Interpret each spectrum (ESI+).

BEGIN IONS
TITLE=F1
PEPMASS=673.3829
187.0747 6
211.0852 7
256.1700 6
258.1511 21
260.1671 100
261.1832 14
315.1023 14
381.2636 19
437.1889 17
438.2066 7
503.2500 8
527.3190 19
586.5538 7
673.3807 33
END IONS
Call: Tentative composition C32H58NaO13+. A better scan would help confirm this. Some main peaks are unassigned, so the spectrum may be mixed. Elutes at 263 s.

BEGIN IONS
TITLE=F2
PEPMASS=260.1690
130.0673 1
146.0600 8 C9H8NO+
147.0680 4
162.0533 1
174.0560 2 C10H8NO2+ (C6H14 lost)
175.0636 46
176.0674 5
186.0552 15
187.0581 3
188.0705 11 C11H10NO2+ (C5H12 lost)
189.0736 4
252.9466 2
258.1475 9
260.1656 100 precursor
END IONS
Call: Likely formula C16H21NO2 ([M+H]+, ion C16H22NO2+). Elutes at 267 s.
Structure candidates for C16H21NO2 [M+H]+, most likely first: 24% 2-heptyl-3-hydroxy-4(1H)-Quinolone, CCCCCCCc1nc2ccccc2c(O)c1O; 76% something else

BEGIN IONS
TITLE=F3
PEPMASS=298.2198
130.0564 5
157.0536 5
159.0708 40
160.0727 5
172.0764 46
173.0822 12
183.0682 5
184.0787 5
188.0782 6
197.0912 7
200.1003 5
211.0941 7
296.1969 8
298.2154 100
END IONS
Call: Tentative composition C20H28NO+. A better scan would help confirm this. Elutes at 267 s.

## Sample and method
Organism or sample type: Pseudomonas aeruginosa
Mass spectrometer: microTOF LC
Sample: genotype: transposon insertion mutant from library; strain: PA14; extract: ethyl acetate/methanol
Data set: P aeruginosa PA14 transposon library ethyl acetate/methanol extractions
Keywords: proteomics
MassIVE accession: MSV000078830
